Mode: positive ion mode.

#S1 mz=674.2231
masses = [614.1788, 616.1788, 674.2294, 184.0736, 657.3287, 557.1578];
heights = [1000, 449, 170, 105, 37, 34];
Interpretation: Ranked ion formulas (unconfirmed): C36H36NO12+ (score 0.38, explains 68%). RT = 142 s

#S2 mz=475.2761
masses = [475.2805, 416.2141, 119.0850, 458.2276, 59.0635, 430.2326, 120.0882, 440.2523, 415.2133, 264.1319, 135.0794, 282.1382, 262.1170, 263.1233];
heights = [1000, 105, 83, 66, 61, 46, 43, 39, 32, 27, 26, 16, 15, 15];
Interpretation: Small ions: 119.0850 C9H11+. RT = 48 s

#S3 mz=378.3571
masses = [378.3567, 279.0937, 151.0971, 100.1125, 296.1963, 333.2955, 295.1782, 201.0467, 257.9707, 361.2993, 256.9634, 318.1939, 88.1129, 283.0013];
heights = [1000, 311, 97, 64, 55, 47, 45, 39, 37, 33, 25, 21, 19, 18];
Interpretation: Small ions: 100.1125 C6H14N+, 88.1129 C5H14N+. RT = 137 s

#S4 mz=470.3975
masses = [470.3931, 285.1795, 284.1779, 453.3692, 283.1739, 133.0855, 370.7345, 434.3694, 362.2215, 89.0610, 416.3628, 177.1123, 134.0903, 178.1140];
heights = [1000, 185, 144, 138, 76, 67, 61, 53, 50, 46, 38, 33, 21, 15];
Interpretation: Ion formula probably C24H54NO7+. The selected precursor is its M+2 isotope peak. RT = 99 s

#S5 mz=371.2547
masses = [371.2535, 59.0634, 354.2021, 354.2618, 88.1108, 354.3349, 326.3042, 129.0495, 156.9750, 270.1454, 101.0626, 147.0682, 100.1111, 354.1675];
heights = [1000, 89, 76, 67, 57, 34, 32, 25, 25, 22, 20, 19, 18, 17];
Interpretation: Ion formula probably C19H40KO4+. Another ion of the same compound would help confirm this. RT = 137 s

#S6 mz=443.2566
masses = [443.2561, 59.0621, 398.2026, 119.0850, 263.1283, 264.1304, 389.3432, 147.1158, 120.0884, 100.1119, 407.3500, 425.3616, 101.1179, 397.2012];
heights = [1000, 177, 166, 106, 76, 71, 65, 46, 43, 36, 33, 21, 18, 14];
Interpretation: Small ions: 119.0850 C9H11+, 100.1119 C6H14N+. RT = 58 s

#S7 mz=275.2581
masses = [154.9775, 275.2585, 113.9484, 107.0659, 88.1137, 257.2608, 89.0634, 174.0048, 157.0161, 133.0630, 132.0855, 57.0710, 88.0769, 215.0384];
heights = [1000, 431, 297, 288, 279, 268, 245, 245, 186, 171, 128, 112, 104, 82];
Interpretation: Ion formula probably C16H35O3+. This spectrum alone may not be enough to confirm it. Some main peaks are unassigned, so the spectrum may be mixed. RT = 114 s

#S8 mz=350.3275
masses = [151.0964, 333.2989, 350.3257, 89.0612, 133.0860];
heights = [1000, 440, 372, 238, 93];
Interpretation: [M+NH4]+ of C19H40O4; a weak lead is 2-[2-(2-tridecoxyethoxy)ethoxy]ethanol, CCCCCCCCCCCCCOCCOCCOCCO or something close to it. Class: Organooxygen compounds. Estimated probability 0.51. RT = 132 s.
Peak formulas, by exact mass: 151.0964 C6H15O4+ (loss of C13H29N); 333.2989 C19H41O4+ (loss of NH3); 350.3257 C19H44NO4+ precursor
Ranked candidates for C19H40O4 [M+NH4]+: 2-[2-(2-tridecoxyethoxy)ethoxy]ethanol, CCCCCCCCCCCCCOCCOCCOCCO (0.51); none of these (0.49)

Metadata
Run type: pooled QC
Method: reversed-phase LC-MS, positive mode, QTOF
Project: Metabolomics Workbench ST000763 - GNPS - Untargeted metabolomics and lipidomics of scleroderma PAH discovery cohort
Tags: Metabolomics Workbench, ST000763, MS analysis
